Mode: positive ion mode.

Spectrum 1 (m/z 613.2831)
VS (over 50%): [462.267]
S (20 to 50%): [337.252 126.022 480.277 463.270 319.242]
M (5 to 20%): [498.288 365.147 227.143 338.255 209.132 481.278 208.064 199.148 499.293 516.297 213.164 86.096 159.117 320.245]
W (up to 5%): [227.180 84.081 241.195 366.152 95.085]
Tentatively 3-Sulfocholyltaurine, CC(CCC(=O)NCCS(=O)(=O)O)C1CCC2C3C(O)CC4CC(OS(=O)(=O)O)CCC4(C)C3CC(O)C12C or a related isomer (C26H45NO10S2, [M+NH4]+). This scan alone may not settle the call. (p = 0.52). tR 3.3 min.
Peak formulas, by exact mass: m/z 516.297 C26H46NO7S+ (loss of H3NO3S) | m/z 480.277 C22H42NO10+ (loss of C4H7NS2) | m/z 462.267 C22H40NO9+ (loss of C4H9NOS2) | m/z 241.195 C18H25+ | m/z 227.180 C17H23+ | m/z 227.143 C16H19O+ | m/z 213.164 C16H21+ | m/z 208.064 C7H14NO4S+ | m/z 199.148 C15H19+ | m/z 159.117 C12H15+ | m/z 126.022 C2H8NO3S+ | m/z 95.085 C7H11+ | m/z 86.096 C5H12N+ | m/z 84.081 C5H10N+
Ranked candidates for C26H45NO10S2 [M+NH4]+: 3-Sulfocholyltaurine, CC(CCC(=O)NCCS(=O)(=O)O)C1CCC2C3C(O)CC4CC(OS(=O)(=O)O)CCC4(C)C3CC(O)C12C: 25% | CC(CCC(=O)NCCS(=O)(=O)O)C1CCC2C3C(OS(=O)(=O)O)CC4CC(O)CCC4(C)C3CC(O)C12C: 12% | CC(CCC(=O)NCCS(=O)(=O)O)C1CCC2C3C(O)CC4CC(O)CCC4(C)C3CC(OS(=O)(=O)O)C12C (in silico): 3% | none of these: 60%

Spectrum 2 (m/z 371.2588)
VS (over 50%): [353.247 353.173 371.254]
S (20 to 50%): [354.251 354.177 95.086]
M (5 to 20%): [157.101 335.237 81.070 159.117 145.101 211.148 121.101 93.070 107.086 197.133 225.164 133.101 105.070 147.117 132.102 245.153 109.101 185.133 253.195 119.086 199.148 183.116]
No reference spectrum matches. Formula: undetermined. Mass differences fit H2O to 353.247, 2 H2O to 335.237. Small ions: 159.117 C12H15+, 157.101 C12H13+, 147.117 C11H15+, 145.101 C11H13+, 133.101 C10H13+, 119.086 C9H11+, 109.101 C8H13+, 107.086 C8H11+, 105.070 C8H9+, 95.086 C7H11+, 93.070 C7H9+, 81.070 C6H9+. tR 3.4 min.

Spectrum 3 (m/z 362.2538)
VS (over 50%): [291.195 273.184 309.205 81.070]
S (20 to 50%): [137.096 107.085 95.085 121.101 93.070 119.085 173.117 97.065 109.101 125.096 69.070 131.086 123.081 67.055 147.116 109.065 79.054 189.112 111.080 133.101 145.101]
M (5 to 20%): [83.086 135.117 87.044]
Tentatively delta14-9-PhytoF, CCC(O)C=CC(O)C1CC(O)C(CCCCCCCC(=O)O)O1 or a related isomer (C18H32O6, [M+NH4]+). (p = 0.59). tR 2.9 min.
Peak formulas, by exact mass: m/z 309.205 C18H29O4+ (loss of 2 H2O + NH3) | m/z 291.195 C18H27O3+ (loss of H9NO3) | m/z 273.184 C18H25O2+ (loss of H11NO4) | m/z 189.112 C9H17O4+ (loss of C9H19NO2) | m/z 173.117 C9H17O3+ (loss of C9H19NO3) | m/z 147.116 C11H15+ | m/z 145.101 C11H13+ | m/z 137.096 C9H13O+ | m/z 135.117 C10H15+ | m/z 133.101 C10H13+ | m/z 131.086 C10H11+ | m/z 125.096 C8H13O+ | m/z 123.081 C8H11O+ | m/z 119.085 C9H11+ | m/z 111.080 C7H11O+ | m/z 109.101 C8H13+ | m/z 109.065 C7H9O+ | m/z 107.085 C8H11+ | m/z 97.065 C6H9O+ | m/z 95.085 C7H11+ | m/z 93.070 C7H9+ | m/z 87.044 C4H7O2+ | m/z 83.086 C6H11+ | m/z 81.070 C6H9+ | m/z 79.054 C6H7+ | m/z 69.070 C5H9+ | m/z 67.055 C5H7+
Ranked candidates for C18H32O6 [M+NH4]+: delta14-10-PhytoF, CCC(O)C=CC1OC(C(O)CCCCCCCC(=O)O)CC1O: 13% | delta14-9-PhytoF, CCC(O)C=CC(O)C1CC(O)C(CCCCCCCC(=O)O)O1: 9% | delta10-13-PhytoF, CCC1OC(C(O)C=CC(O)CCCCCCCC(=O)O)CC1O: 4% | FA 18:2+4O, CCC(O)C1CC(O)C(C=CC(O)CCCCCCCC(=O)O)O1: 4% | none of these: 70%

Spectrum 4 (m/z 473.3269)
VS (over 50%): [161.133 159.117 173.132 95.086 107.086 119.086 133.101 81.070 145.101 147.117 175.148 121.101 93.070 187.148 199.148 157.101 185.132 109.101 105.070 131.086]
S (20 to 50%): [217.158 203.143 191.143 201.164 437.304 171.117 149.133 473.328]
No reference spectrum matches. Formula: undetermined. Mass differences fit 2 H2O to 437.304. Small ions: 173.132 C13H17+, 171.117 C13H15+, 161.133 C12H17+, 159.117 C12H15+, 157.101 C12H13+, 149.133 C11H17+, 147.117 C11H15+, 145.101 C11H13+, 133.101 C10H13+, 131.086 C10H11+, 119.086 C9H11+, 109.101 C8H13+, 107.086 C8H11+, 105.070 C8H9+, 95.086 C7H11+, 93.070 C7H9+, 81.070 C6H9+. tR 3.4 min.

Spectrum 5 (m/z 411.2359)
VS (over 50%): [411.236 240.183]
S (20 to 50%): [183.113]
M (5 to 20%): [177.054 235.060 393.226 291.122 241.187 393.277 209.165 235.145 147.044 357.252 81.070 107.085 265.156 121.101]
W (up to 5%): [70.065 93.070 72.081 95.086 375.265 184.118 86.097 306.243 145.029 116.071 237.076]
Ion formula C22H35O7+; adduct and structure open. This scan alone may not settle the call. tR 3.1 min.

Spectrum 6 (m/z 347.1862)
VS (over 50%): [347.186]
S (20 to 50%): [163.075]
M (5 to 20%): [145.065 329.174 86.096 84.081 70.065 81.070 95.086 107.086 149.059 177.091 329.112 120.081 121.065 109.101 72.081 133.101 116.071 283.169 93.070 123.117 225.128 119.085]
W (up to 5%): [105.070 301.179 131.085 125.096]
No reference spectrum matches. Formula: undetermined. Small ions: 133.101 C10H13+, 131.085 C10H11+, 123.117 C9H15+, 120.081 C8H10N+, 119.085 C9H11+, 116.071 C5H10NO2+, 109.101 C8H13+, 107.086 C8H11+, 105.070 C8H9+, 95.086 C7H11+, 93.070 C7H9+, 86.096 C5H12N+, 84.081 C5H10N+, 81.070 C6H9+, 72.081 C4H10N+, 70.065 C4H8N+. Often a marker: 120.081 (phenylalanine immonium), 86.096 (leucine or isoleucine immonium), 84.081 (lysine or pipecolate immonium); isomers are possible. tR 2.6 min.

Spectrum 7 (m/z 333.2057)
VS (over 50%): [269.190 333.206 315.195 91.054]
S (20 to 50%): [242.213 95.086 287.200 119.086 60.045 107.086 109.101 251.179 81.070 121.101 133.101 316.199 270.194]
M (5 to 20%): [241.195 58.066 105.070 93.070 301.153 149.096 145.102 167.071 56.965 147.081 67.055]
C20H29O4+; most likely C20H28O4 as [M+H]+. No structure assigned. (p = 0.81). tR 3.8 min.
Peak formulas, by exact mass: m/z 333.206 precursor | m/z 315.195 C20H27O3+ (loss of H2O) | m/z 287.200 C19H27O2+ (loss of CH2O2) | m/z 269.190 C19H25O+ (loss of CH2O2 + H2O) | m/z 251.179 C19H23+ (loss of CH6O4) | m/z 241.195 C18H25+ (loss of C2H4O4) | m/z 167.071 C9H11O3+ (loss of C11H18O) | m/z 149.096 C10H13O+ (loss of C10H16O3) | m/z 147.081 C10H11O+ (loss of C10H18O3) | m/z 145.102 C11H13+ (loss of C9H16O4) | m/z 133.101 C10H13+ | m/z 119.086 C9H11+ | m/z 109.101 C8H13+ | m/z 107.086 C8H11+ | m/z 105.070 C8H9+ | m/z 95.086 C7H11+ | m/z 93.070 C7H9+ | m/z 91.054 C7H7+ | m/z 81.070 C6H9+ | m/z 67.055 C5H7+

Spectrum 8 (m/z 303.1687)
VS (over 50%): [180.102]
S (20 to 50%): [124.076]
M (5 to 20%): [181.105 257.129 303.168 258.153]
Ion formula probably C17H23N2O3+. (p = 0.53). tR 2.8 min.
Peak formulas, by exact mass: m/z 303.168 precursor | m/z 257.129 C15H17N2O2+ (loss of C2H6O) | m/z 180.102 C10H14NO2+ (loss of C7H9NO) | m/z 124.076 C7H10NO+ (loss of C10H13NO2)

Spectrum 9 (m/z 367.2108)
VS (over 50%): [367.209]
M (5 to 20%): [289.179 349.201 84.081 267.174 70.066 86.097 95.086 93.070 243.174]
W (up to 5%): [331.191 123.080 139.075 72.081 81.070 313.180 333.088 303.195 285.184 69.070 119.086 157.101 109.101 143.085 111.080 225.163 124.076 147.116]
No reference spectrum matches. Tentative formulas, best first: C21H27N4O2+, score 0.37. Mass differences fit H2O to 349.201, 2 H2O to 331.191, 3 H2O to 313.180, CH2O2 + H2O to 303.195. Small ions: 157.101 C12H13+, 147.116 C11H15+, 143.085 C11H11+, 119.086 C9H11+, 109.101 C8H13+, 95.086 C7H11+, 93.070 C7H9+, 86.097 C5H12N+, 84.081 C5H10N+, 81.070 C6H9+, 72.081 C4H10N+, 70.066 C4H8N+, 69.070 C5H9+. Often a marker: 86.097 (leucine or isoleucine immonium), 84.081 (lysine or pipecolate immonium), 70.066 (proline immonium); isomers are possible. tR 2.8 min.

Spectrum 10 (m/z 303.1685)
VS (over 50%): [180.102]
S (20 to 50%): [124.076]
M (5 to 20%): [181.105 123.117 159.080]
Ion formula probably C17H23N2O3+. (p = 0.59). tR 3.1 min.
Peak formulas, by exact mass: m/z 180.102 C10H14NO2+ (loss of C7H9NO) | m/z 159.080 C11H11O+ (loss of C6H12N2O2) | m/z 124.076 C7H10NO+ (loss of C10H13NO2) | m/z 123.117 C9H15+ (loss of C8H8N2O3)

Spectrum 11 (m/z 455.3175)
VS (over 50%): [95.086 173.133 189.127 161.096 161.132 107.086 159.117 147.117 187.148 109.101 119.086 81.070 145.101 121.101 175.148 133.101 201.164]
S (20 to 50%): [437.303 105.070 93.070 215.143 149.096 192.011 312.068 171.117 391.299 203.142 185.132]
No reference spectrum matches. Formula: undetermined. Small ions: 173.133 C13H17+, 171.117 C13H15+, 161.132 C12H17+, 159.117 C12H15+, 149.096 C10H13O+, 147.117 C11H15+, 145.101 C11H13+, 133.101 C10H13+, 119.086 C9H11+, 109.101 C8H13+, 107.086 C8H11+, 105.070 C8H9+, 95.086 C7H11+, 93.070 C7H9+, 81.070 C6H9+. tR 3.9 min.

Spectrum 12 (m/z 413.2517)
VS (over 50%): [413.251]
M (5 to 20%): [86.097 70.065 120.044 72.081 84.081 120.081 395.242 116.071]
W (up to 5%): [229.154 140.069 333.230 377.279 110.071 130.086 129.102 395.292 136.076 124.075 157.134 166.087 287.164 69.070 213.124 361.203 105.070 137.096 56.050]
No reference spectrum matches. Formula: undetermined. Mass differences fit H2O to 395.242. Small ions: 157.134 C8H17N2O+, 120.081 C8H10N+, 116.071 C5H10NO2+, 105.070 C8H9+, 86.097 C5H12N+, 84.081 C5H10N+, 72.081 C4H10N+, 70.065 C4H8N+, 69.070 C5H9+, 56.050 C3H6N+. Often a marker: 120.081 (phenylalanine immonium), 86.097 (leucine or isoleucine immonium), 84.081 (lysine or pipecolate immonium); isomers are possible. tR 2.5 min.

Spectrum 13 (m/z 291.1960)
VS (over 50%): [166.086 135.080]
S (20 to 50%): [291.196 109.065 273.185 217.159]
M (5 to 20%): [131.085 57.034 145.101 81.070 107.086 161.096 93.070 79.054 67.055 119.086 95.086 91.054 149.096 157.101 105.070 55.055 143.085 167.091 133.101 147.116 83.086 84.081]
Ion formula C18H27O3+; adduct and structure open. (p = 1.00). tR 2.6 min.
Peak formulas, by exact mass: m/z 291.196 precursor | m/z 273.185 C18H25O2+ (loss of H2O) | m/z 217.159 C15H21O+ (loss of C3H6O2) | m/z 161.096 C11H13O+ (loss of C7H14O2) | m/z 157.101 C12H13+ (loss of C6H14O3) | m/z 149.096 C10H13O+ (loss of C8H14O2) | m/z 147.116 C11H15+ (loss of C7H12O3) | m/z 145.101 C11H13+ (loss of C7H14O3) | m/z 143.085 C11H11+ (loss of C7H16O3) | m/z 135.080 C9H11O+ (loss of C9H16O2) | m/z 133.101 C10H13+ (loss of C8H14O3) | m/z 131.085 C10H11+ (loss of C8H16O3) | m/z 119.086 C9H11+ (loss of C9H16O3) | m/z 109.065 C7H9O+ (loss of C11H18O2) | m/z 107.086 C8H11+ (loss of C10H16O3) | m/z 105.070 C8H9+ (loss of C10H18O3) | m/z 95.086 C7H11+ (loss of C11H16O3) | m/z 93.070 C7H9+ (loss of C11H18O3) | m/z 91.054 C7H7+ | m/z 83.086 C6H11+ | m/z 81.070 C6H9+ | m/z 79.054 C6H7+ | m/z 67.055 C5H7+ | m/z 57.034 C3H5O+ | m/z 55.055 C4H7+

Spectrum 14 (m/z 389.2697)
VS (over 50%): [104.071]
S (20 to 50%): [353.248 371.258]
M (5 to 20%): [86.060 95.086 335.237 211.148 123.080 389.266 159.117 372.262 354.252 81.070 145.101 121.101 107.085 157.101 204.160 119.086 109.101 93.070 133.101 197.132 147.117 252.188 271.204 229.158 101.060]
Ion formula probably C24H37O4+. (p = 0.74). tR 3.1 min.
Peak formulas, by exact mass: m/z 389.266 precursor | m/z 371.258 C24H35O3+ (loss of H2O) | m/z 353.248 C24H33O2+ (loss of 2 H2O) | m/z 335.237 C24H31O+ (loss of 3 H2O) | m/z 271.204 C19H27O+ (loss of C5H10O3) | m/z 229.158 C16H21O+ (loss of C8H16O3) | m/z 211.148 C16H19+ (loss of C8H18O4) | m/z 197.132 C15H17+ (loss of C9H20O4) | m/z 159.117 C12H15+ | m/z 157.101 C12H13+ | m/z 147.117 C11H15+ | m/z 145.101 C11H13+ | m/z 133.101 C10H13+ | m/z 123.080 C8H11O+ | m/z 119.086 C9H11+ | m/z 109.101 C8H13+ | m/z 107.085 C8H11+ | m/z 101.060 C5H9O2+ | m/z 95.086 C7H11+ | m/z 93.070 C7H9+ | m/z 81.070 C6H9+

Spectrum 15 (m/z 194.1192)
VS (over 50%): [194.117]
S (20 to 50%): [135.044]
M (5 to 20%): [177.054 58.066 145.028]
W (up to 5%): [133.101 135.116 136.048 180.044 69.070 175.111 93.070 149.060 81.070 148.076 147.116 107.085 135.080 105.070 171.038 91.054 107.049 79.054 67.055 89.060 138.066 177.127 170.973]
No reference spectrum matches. Formula: undetermined. Small ions: 147.116 C11H15+, 135.116 C10H15+, 133.101 C10H13+, 107.085 C8H11+, 105.070 C8H9+, 93.070 C7H9+, 91.054 C7H7+, 89.060 C4H9O2+, 81.070 C6H9+, 79.054 C6H7+, 69.070 C5H9+, 67.055 C5H7+, 58.066 C3H8N+. tR 2.7 min.

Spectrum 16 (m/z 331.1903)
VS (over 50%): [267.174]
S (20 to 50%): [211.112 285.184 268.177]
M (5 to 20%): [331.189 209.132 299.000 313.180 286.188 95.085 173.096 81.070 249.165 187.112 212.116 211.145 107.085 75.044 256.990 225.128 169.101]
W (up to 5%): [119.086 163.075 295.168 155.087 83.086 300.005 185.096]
Tentatively 15-Hydroxy-7-oxodehydroabietic acid, CC(C)(O)c1ccc2c(c1)C(=O)CC1C(C)(C(=O)O)CCCC21C or a related isomer (C20H26O4, [M+H]+). Class: Prenol lipids. (p = 0.66). tR 3.4 min.
Peak formulas, by exact mass: m/z 331.189 precursor | m/z 313.180 C20H25O3+ (loss of H2O) | m/z 295.168 C20H23O2+ (loss of 2 H2O) | m/z 285.184 C19H25O2+ (loss of CH2O2) | m/z 267.174 C19H23O+ (loss of CH2O2 + H2O) | m/z 249.165 C19H21+ (loss of CH6O4) | m/z 225.128 C16H17O+ (loss of C4H10O3) | m/z 211.112 C15H15O+ (loss of C5H12O3) | m/z 209.132 C16H17+ (loss of C4H10O4) | m/z 187.112 C13H15O+ (loss of C7H12O3) | m/z 185.096 C13H13O+ (loss of C7H14O3) | m/z 173.096 C12H13O+ (loss of C8H14O3) | m/z 169.101 C13H13+ (loss of C7H14O4) | m/z 163.075 C10H11O2+ (loss of C10H16O2) | m/z 155.087 C12H11+ (loss of C8H16O4) | m/z 119.086 C9H11+ | m/z 107.085 C8H11+ | m/z 95.085 C7H11+ | m/z 83.086 C6H11+ | m/z 81.070 C6H9+ | m/z 75.044 C3H7O2+
Ranked candidates for C20H26O4 [M+H]+: 15-Hydroxy-7-oxodehydroabietic acid, CC(C)(O)c1ccc2c(c1)C(=O)CC1C(C)(C(=O)O)CCCC21C: 12% | C=C(CO)c1ccc2c(c1)C(O)CC1C(C)(C(=O)O)CCCC21C: 12% | none of these: 76%

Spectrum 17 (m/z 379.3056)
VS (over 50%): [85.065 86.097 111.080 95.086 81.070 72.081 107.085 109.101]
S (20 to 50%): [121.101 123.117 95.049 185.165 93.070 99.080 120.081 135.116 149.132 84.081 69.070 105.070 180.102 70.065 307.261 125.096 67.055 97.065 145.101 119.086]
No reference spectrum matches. Tentative formulas, best first: C21H39N4O2+, score 0.19. Small ions: 149.132 C11H17+, 145.101 C11H13+, 135.116 C10H15+, 123.117 C9H15+, 120.081 C8H10N+, 119.086 C9H11+, 109.101 C8H13+, 107.085 C8H11+, 105.070 C8H9+, 95.086 C7H11+, 93.070 C7H9+, 86.097 C5H12N+, 84.081 C5H10N+, 81.070 C6H9+, 72.081 C4H10N+, 70.065 C4H8N+, 69.070 C5H9+, 67.055 C5H7+. Often a marker: 120.081 (phenylalanine immonium), 86.097 (leucine or isoleucine immonium), 84.081 (lysine or pipecolate immonium); isomers are possible. tR 2.7 min.

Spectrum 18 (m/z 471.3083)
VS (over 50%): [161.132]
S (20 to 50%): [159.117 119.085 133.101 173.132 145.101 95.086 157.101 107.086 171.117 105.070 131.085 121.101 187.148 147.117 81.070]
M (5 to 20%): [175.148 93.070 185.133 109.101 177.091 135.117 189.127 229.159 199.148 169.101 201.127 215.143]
C29H43O5+; most likely C29H42O5 as [M+H]+. No structure assigned. (p = 0.86). tR 3.6 min.
Peak formulas, by exact mass: m/z 229.159 C16H21O+ | m/z 215.143 C15H19O+ | m/z 201.127 C14H17O+ | m/z 199.148 C15H19+ | m/z 189.127 C13H17O+ | m/z 187.148 C14H19+ | m/z 185.133 C14H17+ | m/z 177.091 C11H13O2+ | m/z 175.148 C13H19+ | m/z 173.132 C13H17+ | m/z 171.117 C13H15+ | m/z 169.101 C13H13+ | m/z 161.132 C12H17+ | m/z 159.117 C12H15+ | m/z 157.101 C12H13+ | m/z 147.117 C11H15+ | m/z 145.101 C11H13+ | m/z 135.117 C10H15+ | m/z 133.101 C10H13+ | m/z 131.085 C10H11+ | m/z 119.085 C9H11+ | m/z 109.101 C8H13+ | m/z 107.086 C8H11+ | m/z 105.070 C8H9+ | m/z 95.086 C7H11+ | m/z 93.070 C7H9+ | m/z 81.070 C6H9+

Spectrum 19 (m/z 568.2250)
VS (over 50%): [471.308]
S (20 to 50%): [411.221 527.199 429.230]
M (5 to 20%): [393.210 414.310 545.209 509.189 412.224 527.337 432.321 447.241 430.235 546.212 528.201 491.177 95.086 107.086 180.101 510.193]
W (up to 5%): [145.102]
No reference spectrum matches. Formula: undetermined. Small ions: 107.086 C8H11+, 95.086 C7H11+. tR 3.8 min.

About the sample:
Organism: Mus musculus
MS platform: Q Exactive
Preparation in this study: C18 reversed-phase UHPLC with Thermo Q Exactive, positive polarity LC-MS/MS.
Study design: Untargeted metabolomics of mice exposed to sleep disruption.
Treatment: sleep disruption (group not specified)
Strain: C57BL/6N
Method: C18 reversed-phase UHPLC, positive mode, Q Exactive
Study: ONR MouseStudy
Tags: Sleep disruption
